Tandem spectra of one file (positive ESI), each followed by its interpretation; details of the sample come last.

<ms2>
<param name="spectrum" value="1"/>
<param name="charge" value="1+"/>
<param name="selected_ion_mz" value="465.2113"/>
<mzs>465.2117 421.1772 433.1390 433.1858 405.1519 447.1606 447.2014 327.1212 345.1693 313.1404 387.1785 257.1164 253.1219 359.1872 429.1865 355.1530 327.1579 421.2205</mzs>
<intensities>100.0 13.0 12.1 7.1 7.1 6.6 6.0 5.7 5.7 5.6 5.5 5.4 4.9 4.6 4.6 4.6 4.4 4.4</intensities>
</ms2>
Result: Tentative composition C24H33O9+. This ion alone may not settle the call. Elutes at 6.8 min.

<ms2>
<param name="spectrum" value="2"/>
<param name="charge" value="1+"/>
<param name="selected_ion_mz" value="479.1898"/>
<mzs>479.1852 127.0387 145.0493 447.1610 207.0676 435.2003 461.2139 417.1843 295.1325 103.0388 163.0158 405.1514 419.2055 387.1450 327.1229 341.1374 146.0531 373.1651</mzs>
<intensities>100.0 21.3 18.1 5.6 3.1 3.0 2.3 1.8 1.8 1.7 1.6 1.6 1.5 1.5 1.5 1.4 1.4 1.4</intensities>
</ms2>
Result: Fragments with one fitting formula: 145.0493 C6H9O4+, 127.0387 C6H7O3+, 103.0388 C4H7O3+. Elutes at 7.0 min.

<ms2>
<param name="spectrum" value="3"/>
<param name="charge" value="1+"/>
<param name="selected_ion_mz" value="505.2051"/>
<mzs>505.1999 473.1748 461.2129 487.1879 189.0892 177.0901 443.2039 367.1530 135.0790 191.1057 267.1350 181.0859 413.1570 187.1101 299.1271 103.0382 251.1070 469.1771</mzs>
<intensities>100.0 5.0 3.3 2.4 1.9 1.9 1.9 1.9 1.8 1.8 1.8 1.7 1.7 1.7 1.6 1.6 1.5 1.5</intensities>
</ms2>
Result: Losses from the precursor: CO2 to 461.2129. Fragments with one fitting formula: 103.0382 C4H7O3+. Elutes at 7.4 min.

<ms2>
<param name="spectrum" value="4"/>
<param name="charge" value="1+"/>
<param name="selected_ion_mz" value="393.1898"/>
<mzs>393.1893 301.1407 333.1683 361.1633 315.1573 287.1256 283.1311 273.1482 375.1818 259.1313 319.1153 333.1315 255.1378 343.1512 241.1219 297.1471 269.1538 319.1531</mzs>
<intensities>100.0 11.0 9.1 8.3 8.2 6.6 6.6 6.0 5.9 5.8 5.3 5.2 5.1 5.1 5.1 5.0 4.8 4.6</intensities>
<ann>"precursor" "" "C19H25O5+" "C20H25O6+" "C19H23O4+" "" "C18H19O3+" "C17H21O3+" "" "C16H19O3+" "" "C18H21O6+" "C17H19O2+" "" "C16H17O2+" "C19H21O3+" "" "C18H23O5+"</ann>
</ms2>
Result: C21H29O7+; most likely C21H28O7 as [M+H]+. No structure assigned. Elutes at 7.5 min.

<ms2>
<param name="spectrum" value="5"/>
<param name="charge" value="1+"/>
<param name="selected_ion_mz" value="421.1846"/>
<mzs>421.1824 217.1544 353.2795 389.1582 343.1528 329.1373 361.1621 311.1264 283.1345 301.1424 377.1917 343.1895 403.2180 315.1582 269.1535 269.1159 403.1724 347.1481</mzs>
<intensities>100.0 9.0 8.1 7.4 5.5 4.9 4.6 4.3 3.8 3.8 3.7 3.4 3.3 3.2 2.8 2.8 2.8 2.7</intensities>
<ann>"precursor" "" "" "C21H25O7+" "C20H23O5+" "C19H21O5+" "" "C19H19O4+" "" "C18H21O4+" "" "C21H27O4+" "" "C19H23O4+" "C18H21O2+" "C17H17O3+" "" "C19H23O6+"</ann>
</ms2>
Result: Tentative composition C22H29O8+. This scan alone may not settle the call. Elutes at 7.6 min.

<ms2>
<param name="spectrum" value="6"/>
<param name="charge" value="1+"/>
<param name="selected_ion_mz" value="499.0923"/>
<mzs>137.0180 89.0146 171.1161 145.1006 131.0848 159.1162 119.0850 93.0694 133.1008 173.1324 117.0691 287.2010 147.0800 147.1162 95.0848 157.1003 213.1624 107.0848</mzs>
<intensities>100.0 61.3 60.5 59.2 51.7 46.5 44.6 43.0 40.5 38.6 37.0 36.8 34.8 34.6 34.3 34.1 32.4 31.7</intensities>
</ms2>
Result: Fragments with one fitting formula: 171.1161 C13H15+, 159.1162 C12H15+, 157.1003 C12H13+, 147.1162 C11H15+, 145.1006 C11H13+, 133.1008 C10H13+, 131.0848 C10H11+, 119.0850 C9H11+, 117.0691 C9H9+, 107.0848 C8H11+, 95.0848 C7H11+, 93.0694 C7H9+. Elutes at 7.7 min.

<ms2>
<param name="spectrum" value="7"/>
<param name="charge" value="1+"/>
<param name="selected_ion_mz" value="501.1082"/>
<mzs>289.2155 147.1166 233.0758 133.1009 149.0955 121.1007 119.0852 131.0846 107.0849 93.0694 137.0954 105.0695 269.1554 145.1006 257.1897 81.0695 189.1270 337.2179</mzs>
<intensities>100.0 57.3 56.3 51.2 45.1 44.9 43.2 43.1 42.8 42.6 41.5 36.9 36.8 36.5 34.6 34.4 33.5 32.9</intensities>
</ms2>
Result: Fragments with one fitting formula: 149.0955 C10H13O+, 147.1166 C11H15+, 145.1006 C11H13+, 137.0954 C9H13O+, 133.1009 C10H13+, 131.0846 C10H11+, 121.1007 C9H13+, 119.0852 C9H11+, 107.0849 C8H11+, 105.0695 C8H9+, 93.0694 C7H9+, 81.0695 C6H9+. Elutes at 8.2 min.

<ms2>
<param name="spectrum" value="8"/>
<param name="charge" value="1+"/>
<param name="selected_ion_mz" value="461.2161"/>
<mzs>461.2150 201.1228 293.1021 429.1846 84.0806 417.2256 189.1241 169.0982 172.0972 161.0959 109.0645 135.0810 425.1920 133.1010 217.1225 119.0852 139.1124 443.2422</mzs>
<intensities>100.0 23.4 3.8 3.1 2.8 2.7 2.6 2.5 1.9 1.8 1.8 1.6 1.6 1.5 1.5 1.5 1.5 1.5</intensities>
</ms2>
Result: Losses from the precursor: CO2 to 417.2256. Fragments with one fitting formula: 133.1010 C10H13+, 119.0852 C9H11+, 109.0645 C7H9O+, 84.0806 C5H10N+. Elutes at 8.5 min.

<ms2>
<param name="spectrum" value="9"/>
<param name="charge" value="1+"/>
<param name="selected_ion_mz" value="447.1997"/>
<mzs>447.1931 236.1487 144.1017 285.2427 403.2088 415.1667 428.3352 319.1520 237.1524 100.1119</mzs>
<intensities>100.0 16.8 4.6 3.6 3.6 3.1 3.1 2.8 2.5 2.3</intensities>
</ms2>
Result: Losses from the precursor: CO2 to 403.2088. Fragments with one fitting formula: 144.1017 C7H14NO2+, 100.1119 C6H14N+. Elutes at 8.6 min.

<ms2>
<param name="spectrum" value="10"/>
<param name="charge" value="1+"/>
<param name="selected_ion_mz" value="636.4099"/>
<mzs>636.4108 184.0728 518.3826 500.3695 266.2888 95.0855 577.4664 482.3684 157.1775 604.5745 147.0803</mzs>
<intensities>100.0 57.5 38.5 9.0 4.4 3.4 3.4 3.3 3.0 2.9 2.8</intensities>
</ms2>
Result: Formula candidates: C35H58NO9+ (score 0.60, explains 69%). Under C35H58NO9+: fragment formulas: 518.3826 C31H52NO5+, 147.0803 C10H11O+, 95.0855 C7H11+. Elutes at 9.5 min.

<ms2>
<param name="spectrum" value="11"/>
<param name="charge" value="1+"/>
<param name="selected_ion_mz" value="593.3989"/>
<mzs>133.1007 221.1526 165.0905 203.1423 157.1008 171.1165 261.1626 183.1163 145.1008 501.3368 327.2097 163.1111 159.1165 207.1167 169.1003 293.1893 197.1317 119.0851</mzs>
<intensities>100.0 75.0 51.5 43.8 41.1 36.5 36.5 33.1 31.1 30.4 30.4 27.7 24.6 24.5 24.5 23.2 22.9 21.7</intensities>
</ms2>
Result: Formula candidates: C41H53O3+ (score 0.72, explains 95%). Top candidate: [M+H]+ of C41H52O3. Under C41H53O3+: fragment formulas: 327.2097 C25H27+, 293.1893 C21H25O+, 261.1626 C20H21+, 221.1526 C14H21O2+, 207.1167 C16H15+, 203.1423 C14H19O+, 197.1317 C15H17+, 183.1163 C14H15+, 171.1165 C13H15+, 169.1003 C13H13+, 165.0905 C10H13O2+, 163.1111 C11H15O+, 159.1165 C12H15+, 157.1008 C12H13+, 145.1008 C11H13+, 133.1007 C10H13+, 119.0851 C9H11+. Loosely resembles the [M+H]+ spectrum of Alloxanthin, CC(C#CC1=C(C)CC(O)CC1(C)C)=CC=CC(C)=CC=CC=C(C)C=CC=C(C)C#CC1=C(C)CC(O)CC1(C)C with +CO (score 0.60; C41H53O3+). Elutes at 9.7 min.

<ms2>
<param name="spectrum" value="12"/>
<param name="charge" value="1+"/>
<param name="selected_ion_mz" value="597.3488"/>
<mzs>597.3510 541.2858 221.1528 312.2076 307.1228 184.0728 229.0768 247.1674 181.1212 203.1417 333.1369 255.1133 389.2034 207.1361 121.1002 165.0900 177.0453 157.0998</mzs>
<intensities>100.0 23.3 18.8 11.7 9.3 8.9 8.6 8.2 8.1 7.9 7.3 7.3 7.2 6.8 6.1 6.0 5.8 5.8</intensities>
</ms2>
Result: Losses from the precursor: C4H8 to 541.2858. Elutes at 10.0 min.

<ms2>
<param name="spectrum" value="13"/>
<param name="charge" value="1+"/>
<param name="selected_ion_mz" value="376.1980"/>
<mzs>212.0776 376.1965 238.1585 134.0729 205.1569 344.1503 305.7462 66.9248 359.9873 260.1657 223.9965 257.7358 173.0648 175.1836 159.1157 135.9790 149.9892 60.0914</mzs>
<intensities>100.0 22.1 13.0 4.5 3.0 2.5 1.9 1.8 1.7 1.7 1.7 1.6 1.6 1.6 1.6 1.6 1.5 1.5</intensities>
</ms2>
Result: No annotation. Elutes at 10.9 min.

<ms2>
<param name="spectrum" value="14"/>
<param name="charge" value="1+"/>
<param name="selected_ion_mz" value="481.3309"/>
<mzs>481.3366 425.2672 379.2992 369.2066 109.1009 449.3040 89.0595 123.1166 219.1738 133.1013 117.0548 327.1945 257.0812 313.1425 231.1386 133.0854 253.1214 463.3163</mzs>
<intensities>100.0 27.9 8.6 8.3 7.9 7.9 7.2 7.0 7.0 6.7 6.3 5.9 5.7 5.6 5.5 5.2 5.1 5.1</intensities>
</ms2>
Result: Losses from the precursor: CH4O to 449.3040, C4H8 to 425.2672. Fragments with one fitting formula: 133.0854 C6H13O3+, 123.1166 C9H15+, 109.1009 C8H13+, 89.0595 C4H9O2+. Elutes at 10.9 min.

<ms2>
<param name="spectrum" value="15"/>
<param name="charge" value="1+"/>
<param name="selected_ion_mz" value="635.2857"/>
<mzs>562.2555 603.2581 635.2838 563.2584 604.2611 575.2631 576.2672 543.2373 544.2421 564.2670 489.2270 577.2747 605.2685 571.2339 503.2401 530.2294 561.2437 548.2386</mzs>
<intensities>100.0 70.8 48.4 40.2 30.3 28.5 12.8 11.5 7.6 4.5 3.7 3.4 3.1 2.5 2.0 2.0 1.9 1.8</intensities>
<ann>"" "C36H35N4O5+" "precursor" "" "" "C35H35N4O4+" "" "C34H31N4O3+" "C31H34N3O6+" "" "" "" "" "" "" "" "" ""</ann>
</ms2>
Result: C37H39N4O6+; most likely C37H38N4O6 as [M+H]+. No structure assigned. Likely class: Tetrapyrroles and derivatives. Elutes at 11.0 min.

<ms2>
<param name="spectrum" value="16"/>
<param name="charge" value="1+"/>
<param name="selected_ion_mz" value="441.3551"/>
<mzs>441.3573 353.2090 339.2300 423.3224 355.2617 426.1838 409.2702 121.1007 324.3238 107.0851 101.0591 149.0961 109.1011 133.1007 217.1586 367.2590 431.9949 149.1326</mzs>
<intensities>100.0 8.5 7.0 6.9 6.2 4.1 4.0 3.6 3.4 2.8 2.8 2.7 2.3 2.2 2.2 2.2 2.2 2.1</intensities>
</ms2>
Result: Fragments with one fitting formula: 133.1007 C10H13+, 121.1007 C9H13+, 109.1011 C8H13+, 107.0851 C8H11+, 101.0591 C5H9O2+. Elutes at 11.2 min.

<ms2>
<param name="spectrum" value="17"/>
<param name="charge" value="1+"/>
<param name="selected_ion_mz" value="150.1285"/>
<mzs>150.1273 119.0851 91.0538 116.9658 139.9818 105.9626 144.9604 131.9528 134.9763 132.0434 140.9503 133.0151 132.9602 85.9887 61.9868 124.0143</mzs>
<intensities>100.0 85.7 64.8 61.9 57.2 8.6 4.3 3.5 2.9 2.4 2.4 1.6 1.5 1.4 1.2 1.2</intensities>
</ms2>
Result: Losses from the precursor: CH5N to 119.0851, C3H9N to 91.0538. Fragments with one fitting formula: 119.0851 C9H11+, 91.0538 C7H7+. Elutes at 15.0 min.

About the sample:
Source given for the study: environmental samples
Instrument: LTQ Orbitrap Elite
Preparation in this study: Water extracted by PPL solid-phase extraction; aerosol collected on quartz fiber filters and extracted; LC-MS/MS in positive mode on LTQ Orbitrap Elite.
Sample: latitude and longitude as deposited: 32.54 N, 117.13 W; site: Border Field; setting: surf zone; method: LC-MS/MS positive mode, LTQ Orbitrap Elite; extract: PPL solid-phase extraction; material: seawater or river water
Title: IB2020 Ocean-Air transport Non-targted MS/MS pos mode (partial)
